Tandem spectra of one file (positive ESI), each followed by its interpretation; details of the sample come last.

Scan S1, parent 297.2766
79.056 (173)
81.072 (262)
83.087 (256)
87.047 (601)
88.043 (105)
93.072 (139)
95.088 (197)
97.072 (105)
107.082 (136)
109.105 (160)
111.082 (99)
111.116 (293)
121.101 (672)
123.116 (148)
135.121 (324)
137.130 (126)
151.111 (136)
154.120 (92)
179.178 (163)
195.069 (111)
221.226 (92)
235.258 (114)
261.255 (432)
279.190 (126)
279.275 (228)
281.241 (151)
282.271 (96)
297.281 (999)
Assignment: Composition C19H37O2+; not identified further. Some main peaks are unassigned, so the spectrum may be mixed. Elutes at 6.6 min.

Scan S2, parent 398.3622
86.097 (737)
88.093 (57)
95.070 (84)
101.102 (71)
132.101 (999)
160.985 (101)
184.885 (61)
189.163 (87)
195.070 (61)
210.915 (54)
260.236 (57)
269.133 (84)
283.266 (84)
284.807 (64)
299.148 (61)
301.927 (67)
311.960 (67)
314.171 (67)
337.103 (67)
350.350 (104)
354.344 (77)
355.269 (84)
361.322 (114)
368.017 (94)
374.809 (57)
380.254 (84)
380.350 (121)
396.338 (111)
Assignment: [M+H]+ of C24H47NO3; probably 4-methyl-2-(octadecanoylamino)pentanoic acid, CCCCCCCCCCCCCCCCCC(=O)NC(CC(C)C)C(=O)O or a near isomer. Likely class: Carboxylic acids and derivatives. Estimated probability 0.76. Elutes at 8.0 min.
Chance of each structure for C24H47NO3 [M+H]+: 4-methyl-2-(octadecanoylamino)pentanoic acid, CCCCCCCCCCCCCCCCCC(=O)NC(CC(C)C)C(=O)O: 0.47; 2-(octadecanoylamino)hexanoic acid, CCCCCCCCCCCCCCCCCC(=O)NC(CCCC)C(=O)O: 0.15; not listed: 0.38
Peak formulas, by exact mass: 380.350 C24H46NO2+; 189.163 C14H21+; 132.101 C6H14NO2+; 86.097 C5H12N+

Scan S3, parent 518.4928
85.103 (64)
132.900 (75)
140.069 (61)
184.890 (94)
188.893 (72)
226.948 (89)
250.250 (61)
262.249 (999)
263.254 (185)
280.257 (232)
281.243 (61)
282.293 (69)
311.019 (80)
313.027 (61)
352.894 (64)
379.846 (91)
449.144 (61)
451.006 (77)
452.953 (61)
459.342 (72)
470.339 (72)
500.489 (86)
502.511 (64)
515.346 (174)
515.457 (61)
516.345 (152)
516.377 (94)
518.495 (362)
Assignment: Tentative composition C34H64NO2+. Estimated probability 0.80. Elutes at 9.3 min.
Peak formulas, by exact mass: 518.495 C34H64NO2+ precursor; 281.243 C18H33O2+; 262.249 C18H32N+; 250.250 C17H32N+; 140.069 C7H10NO2+

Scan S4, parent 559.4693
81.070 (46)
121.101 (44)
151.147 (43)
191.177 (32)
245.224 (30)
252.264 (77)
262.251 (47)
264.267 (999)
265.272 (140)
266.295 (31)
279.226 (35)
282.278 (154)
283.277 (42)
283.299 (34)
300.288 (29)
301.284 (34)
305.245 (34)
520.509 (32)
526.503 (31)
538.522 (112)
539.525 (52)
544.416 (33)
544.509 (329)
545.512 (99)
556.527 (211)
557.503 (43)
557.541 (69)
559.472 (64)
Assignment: Composition C34H64NaO4+; not identified further. Another ion of the same compound would help confirm this. Some main peaks are unassigned, so the spectrum may be mixed. Elutes at 9.4 min.

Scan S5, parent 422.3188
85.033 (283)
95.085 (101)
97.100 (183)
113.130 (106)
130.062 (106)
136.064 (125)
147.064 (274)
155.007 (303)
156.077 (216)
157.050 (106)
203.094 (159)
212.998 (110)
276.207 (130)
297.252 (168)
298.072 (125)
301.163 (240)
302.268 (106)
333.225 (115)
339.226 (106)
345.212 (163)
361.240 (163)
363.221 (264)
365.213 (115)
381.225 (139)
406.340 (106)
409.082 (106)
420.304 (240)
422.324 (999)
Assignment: Tentative composition C23H45NNaO4+. Another ion of the same compound would help confirm this. Elutes at 6.2 min.

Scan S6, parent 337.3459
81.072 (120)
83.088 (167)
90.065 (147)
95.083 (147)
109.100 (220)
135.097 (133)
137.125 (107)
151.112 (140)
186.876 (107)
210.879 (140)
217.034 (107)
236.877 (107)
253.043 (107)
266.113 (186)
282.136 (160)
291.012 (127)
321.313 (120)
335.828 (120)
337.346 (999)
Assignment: Tentative composition C23H45O+. Another ion of the same compound would help confirm this. Elutes at 8.5 min.

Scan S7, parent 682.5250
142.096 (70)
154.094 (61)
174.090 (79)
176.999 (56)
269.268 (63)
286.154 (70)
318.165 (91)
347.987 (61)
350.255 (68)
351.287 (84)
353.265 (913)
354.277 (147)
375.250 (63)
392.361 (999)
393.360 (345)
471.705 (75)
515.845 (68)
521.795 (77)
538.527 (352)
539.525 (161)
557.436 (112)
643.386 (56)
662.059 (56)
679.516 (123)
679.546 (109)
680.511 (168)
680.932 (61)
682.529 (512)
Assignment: Ranked ion formulas (unconfirmed): C39H72NO8+ 0.25. Elutes at 6.9 min.

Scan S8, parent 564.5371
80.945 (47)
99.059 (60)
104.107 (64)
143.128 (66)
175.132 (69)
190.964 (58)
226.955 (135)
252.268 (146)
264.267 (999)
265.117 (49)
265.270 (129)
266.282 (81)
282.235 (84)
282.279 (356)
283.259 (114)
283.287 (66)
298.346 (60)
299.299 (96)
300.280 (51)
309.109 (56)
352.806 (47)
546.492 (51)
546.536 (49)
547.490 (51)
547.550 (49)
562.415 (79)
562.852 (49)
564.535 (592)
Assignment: Probably Cer 36:2;O2, C36H69NO3, as [M+H]+. Estimated probability 0.76. Elutes at 8.7 min.
Peak formulas, by exact mass: 564.535 C36H70NO3+ precursor; 298.346 C20H44N+; 282.279 C18H36NO+; 266.282 C18H36N+; 264.267 C18H34N+; 252.268 C17H34N+; 175.132 C9H19O3+; 104.107 C5H14NO+

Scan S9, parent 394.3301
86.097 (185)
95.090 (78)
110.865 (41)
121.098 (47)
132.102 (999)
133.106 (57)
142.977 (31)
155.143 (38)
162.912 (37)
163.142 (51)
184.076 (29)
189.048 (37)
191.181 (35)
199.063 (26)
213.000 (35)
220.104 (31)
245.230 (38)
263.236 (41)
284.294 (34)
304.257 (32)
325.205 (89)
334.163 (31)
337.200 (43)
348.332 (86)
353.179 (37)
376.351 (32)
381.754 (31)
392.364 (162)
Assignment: Tentatively the lipid FA 18:2 amide of leucine (C24H43NO3, [M+H]+). A better scan would help confirm this. Estimated probability 0.52. Elutes at 7.2 min.
Peak formulas, by exact mass: 263.236 C18H31O+; 132.102 C6H14NO2+; 86.097 C5H12N+

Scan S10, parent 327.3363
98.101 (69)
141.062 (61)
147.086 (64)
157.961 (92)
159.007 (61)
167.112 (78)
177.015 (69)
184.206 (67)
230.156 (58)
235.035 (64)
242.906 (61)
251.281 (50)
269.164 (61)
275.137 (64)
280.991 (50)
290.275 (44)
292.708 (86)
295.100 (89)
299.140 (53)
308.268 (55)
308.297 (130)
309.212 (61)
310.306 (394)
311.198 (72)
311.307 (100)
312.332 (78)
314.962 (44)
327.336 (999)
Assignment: Composition C20H43N2O+; not identified further. A better scan would help confirm this. Elutes at 5.8 min.

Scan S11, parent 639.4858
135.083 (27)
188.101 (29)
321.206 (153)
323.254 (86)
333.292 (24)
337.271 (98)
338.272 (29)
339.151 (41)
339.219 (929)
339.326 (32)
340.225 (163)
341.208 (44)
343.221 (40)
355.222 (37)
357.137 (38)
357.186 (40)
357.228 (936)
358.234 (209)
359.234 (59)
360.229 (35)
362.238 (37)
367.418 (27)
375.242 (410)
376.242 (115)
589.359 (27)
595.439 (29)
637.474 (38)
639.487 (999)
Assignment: Tentative composition C36H67N2O7+. The call may need more than this one scan. Estimated probability 0.69. Elutes at 6.4 min.
Chance of each structure for C36H66N2O7 [M+H]+: CC(C)CCCCCCCC=CCCC(=O)OC(CCCCCCCCCCC(C)C)CC(=O)NCC(=O)NC(CO)C(=O)O: 0.19; CCCCCC=CCCCCCCCC(=O)OC(CCCCCCCC)CCCCCCC(=O)NCC(=O)NC(CO)C(=O)O: 0.07; not listed: 0.74
Peak formulas, by exact mass: 639.487 C36H67N2O7+ precursor; 357.228 C19H33O6+; 357.186 C18H29O7+; 343.221 C17H31N2O5+; 321.206 C19H29O4+

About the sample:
Species: Homo sapiens
Acquired on: impact
Study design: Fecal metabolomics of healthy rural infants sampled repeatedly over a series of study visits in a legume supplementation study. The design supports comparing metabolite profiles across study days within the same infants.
Clinical group: healthy
Time: day 12
Method: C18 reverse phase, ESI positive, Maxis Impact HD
Extract: ethanol-water (9:1)
Material: feces
Data set: Malawi Legume Study
Keywords: Stool, metabolomics
